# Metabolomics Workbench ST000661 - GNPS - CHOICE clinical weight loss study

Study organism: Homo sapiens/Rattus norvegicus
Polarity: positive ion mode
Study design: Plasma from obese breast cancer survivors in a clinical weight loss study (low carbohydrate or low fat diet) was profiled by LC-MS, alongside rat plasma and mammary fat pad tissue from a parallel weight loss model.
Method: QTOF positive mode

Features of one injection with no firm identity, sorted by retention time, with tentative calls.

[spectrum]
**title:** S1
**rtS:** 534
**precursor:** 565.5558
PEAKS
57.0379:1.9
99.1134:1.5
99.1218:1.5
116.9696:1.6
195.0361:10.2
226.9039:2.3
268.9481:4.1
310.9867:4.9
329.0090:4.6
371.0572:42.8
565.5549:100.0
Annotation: Ion formula C37H73O3+; adduct and structure open. Another ion of the same compound would help confirm this.

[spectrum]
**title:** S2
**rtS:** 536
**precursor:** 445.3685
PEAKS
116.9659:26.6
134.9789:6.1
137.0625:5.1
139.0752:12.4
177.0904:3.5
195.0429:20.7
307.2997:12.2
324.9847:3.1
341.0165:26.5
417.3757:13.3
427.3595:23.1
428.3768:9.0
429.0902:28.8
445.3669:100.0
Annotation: Mass differences fit H2O to 427.3595, CO to 417.3757. Ion formula C29H49O3+; adduct and structure open. A better scan would help confirm this.

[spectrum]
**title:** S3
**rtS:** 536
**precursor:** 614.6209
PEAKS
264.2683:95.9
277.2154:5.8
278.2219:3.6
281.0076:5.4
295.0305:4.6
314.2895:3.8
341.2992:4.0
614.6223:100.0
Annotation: Tentative composition C42H80NO+. A better scan would help confirm this. (p = 0.70)

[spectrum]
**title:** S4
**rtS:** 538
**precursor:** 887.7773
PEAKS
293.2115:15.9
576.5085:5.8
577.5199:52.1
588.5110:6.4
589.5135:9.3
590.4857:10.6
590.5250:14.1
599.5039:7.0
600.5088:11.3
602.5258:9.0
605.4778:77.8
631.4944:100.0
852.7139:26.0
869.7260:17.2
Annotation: Tentative composition C55H103N2O6+. Another ion of the same compound would help confirm this. (p = 0.62)

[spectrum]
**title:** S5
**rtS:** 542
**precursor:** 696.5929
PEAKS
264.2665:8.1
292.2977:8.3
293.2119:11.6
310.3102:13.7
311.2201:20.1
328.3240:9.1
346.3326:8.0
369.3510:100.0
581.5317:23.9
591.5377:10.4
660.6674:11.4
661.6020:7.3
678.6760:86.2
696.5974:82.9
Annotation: Likely formula C45H74O4 ([M+NH4]+, ion C45H78NO4+). Class: Steroids and steroid derivatives. A better scan would help confirm this. (p = 0.90)

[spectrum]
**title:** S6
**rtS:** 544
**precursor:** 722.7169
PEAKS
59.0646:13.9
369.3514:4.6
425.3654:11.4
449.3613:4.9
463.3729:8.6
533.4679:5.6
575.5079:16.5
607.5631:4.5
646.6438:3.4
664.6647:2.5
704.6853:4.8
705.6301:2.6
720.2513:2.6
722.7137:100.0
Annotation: No annotation.

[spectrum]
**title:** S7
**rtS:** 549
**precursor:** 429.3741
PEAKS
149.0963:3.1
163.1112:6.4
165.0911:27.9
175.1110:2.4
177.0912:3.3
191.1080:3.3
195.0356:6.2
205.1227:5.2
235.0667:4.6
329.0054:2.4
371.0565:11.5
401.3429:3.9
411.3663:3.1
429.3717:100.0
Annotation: Mass differences fit C2H4 to 401.3429. Likely formula C29H48O2 ([M+H]+, ion C29H49O2+). Class: Prenol lipids. (p = 0.81).
Structure candidates for C29H48O2 [M+H]+, most likely first: Cc1c(C)c2c(c(C)c1O)CCC(C)(C=CCC(C)CCCC(C)CCCC(C)C)O2 (0.25); C=C(C)C(CCC(C)CCCC(C)C)CCC1(C)CCc2c(C)c(O)c(C)c(C)c2O1 (0.03); other (0.72)

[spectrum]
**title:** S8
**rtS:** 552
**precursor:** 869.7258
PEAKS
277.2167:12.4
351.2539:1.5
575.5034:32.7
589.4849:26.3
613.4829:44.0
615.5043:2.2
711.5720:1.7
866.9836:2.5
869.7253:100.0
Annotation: Tentative composition C55H97O7+.

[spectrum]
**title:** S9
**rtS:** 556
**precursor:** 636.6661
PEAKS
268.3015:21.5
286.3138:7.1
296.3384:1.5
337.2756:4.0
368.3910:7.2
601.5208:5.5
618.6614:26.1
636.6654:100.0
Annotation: Ion formula C42H86NO2+; adduct and structure open. A better scan would help confirm this.

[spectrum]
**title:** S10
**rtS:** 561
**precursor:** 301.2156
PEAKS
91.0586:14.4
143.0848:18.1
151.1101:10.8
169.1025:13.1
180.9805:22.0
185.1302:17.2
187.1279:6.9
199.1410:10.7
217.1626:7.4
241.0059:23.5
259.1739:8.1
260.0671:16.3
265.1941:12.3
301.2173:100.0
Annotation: Mass differences fit 2 H2O to 265.1941. Tentative composition C20H29O2+. Another ion of the same compound would help confirm this.

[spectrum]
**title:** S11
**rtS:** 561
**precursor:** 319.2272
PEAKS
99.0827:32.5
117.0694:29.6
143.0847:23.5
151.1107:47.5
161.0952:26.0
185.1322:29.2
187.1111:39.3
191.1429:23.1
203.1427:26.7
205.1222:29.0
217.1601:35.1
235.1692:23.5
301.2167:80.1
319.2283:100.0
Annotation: Mass differences fit H2O to 301.2167. A weak lead: FA 20:5;O, C20H30O3, [M+H]+. (p = 0.54)

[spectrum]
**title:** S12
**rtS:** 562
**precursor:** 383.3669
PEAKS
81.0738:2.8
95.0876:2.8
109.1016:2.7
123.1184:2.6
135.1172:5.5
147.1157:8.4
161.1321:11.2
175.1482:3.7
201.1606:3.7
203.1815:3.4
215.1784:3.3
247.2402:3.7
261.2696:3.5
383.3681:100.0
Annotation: Fragments with one fitting formula: 135.1172 C10H15+, 109.1016 C8H13+.

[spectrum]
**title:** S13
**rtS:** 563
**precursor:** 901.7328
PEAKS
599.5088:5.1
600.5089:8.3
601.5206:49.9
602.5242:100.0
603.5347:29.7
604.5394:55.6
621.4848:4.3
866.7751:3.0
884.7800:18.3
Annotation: Tentative composition C57H98NaO6+.

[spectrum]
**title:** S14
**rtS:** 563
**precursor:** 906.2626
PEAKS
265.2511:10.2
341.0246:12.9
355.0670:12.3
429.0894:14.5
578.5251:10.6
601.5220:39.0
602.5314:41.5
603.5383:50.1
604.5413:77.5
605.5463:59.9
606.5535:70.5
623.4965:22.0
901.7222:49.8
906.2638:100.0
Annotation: Reads as siloxane background ion. A better scan would help confirm this. (p = 0.93)

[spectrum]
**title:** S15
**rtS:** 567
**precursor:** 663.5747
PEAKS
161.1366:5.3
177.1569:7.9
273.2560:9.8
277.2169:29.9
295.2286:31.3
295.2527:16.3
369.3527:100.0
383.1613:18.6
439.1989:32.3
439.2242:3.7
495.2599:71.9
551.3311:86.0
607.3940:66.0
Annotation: Likely formula C45H74O3 ([M+H]+, ion C45H75O3+).

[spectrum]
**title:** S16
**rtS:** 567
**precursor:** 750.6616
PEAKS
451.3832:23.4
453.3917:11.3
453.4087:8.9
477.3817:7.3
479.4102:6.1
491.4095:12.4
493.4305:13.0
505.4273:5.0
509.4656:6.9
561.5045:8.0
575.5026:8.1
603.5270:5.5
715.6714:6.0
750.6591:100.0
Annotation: Ion formula C46H88NO6+; adduct and structure open. A better scan would help confirm this.

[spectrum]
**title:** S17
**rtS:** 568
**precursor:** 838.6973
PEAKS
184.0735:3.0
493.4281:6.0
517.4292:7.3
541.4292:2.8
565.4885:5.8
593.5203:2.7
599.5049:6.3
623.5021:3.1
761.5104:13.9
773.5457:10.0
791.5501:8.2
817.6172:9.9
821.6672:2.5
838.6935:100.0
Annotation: Mass differences fit NH3 to 821.6672. Tentative composition C53H92NO6+. (p = 0.55)

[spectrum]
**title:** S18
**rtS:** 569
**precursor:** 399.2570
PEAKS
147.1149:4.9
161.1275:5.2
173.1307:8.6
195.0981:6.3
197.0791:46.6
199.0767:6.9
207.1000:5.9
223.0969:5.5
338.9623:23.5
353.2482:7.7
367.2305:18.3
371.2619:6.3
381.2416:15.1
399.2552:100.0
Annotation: Mass differences fit CO to 371.2619, CH4O to 367.2305.

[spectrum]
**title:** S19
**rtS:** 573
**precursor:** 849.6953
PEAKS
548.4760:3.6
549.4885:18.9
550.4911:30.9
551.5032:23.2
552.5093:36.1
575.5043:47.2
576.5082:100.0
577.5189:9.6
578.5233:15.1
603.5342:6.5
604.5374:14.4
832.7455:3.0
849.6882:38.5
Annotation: Tentative composition C53H94NaO6+.

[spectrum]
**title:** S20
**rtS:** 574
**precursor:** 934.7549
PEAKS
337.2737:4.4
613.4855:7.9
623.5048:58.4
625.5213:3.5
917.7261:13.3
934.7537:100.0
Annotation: Mass differences fit NH3 to 917.7261. Likely formula C59H96O7 ([M+NH4]+, ion C59H100NO7+). Class: Glycerolipids. (p = 0.88)

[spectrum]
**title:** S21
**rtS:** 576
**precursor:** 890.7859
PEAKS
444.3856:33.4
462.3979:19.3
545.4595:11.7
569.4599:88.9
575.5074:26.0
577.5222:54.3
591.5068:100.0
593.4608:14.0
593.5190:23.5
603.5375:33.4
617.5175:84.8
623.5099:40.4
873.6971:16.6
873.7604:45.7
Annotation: Mass differences fit NH3 to 873.7604. Tentative composition C55H104NO7+. Class: Glycerolipids. A better scan would help confirm this. (p = 0.86)

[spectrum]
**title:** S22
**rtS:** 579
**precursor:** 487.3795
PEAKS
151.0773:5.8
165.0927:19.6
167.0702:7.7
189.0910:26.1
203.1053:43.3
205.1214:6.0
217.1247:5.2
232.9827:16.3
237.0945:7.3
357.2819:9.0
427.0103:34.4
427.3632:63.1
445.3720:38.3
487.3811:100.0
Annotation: Ion formula C31H51O4+; adduct and structure open. A better scan would help confirm this.

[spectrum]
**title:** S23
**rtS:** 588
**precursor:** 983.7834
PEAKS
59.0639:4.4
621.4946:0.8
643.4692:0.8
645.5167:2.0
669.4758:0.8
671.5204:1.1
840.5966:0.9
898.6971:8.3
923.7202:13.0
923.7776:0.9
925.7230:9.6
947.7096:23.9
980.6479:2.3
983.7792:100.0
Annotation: Tentative composition C63H103N2O6+. Another ion of the same compound would help confirm this. (p = 0.66)

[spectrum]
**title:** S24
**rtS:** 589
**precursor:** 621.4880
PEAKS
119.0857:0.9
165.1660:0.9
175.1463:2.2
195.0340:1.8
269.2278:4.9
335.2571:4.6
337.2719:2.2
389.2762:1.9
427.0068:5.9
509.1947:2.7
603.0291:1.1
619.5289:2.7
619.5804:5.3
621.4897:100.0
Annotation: Tentative composition C41H65O4+.

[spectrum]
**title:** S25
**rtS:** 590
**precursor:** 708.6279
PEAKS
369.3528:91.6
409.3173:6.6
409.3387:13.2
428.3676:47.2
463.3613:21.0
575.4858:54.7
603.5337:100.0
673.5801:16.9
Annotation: Ion formula C47H82NO3+; adduct and structure open. A better scan would help confirm this.

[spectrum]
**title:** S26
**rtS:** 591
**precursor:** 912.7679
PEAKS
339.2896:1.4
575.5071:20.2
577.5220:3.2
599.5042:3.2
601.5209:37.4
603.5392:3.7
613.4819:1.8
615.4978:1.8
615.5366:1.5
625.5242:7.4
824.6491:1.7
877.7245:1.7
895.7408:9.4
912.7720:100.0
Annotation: Mass differences fit NH3 to 895.7408. Tentative composition C57H102NO7+.

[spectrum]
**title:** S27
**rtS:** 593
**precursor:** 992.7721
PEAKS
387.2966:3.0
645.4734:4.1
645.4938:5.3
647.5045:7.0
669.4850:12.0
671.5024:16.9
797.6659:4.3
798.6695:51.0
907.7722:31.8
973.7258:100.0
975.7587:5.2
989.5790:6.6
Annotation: Tentative composition C65H102NO6+. A better scan would help confirm this.

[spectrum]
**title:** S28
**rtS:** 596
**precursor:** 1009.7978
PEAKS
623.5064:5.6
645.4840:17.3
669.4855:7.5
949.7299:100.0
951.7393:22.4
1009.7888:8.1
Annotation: Tentative composition C65H105N2O6+. Another ion of the same compound would help confirm this. (p = 0.81)

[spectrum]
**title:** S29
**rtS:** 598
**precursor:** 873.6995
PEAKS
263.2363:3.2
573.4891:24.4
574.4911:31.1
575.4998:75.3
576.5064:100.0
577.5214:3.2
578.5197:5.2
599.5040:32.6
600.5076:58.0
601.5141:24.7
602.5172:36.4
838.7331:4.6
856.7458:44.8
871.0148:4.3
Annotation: Tentative composition C55H94NaO6+.
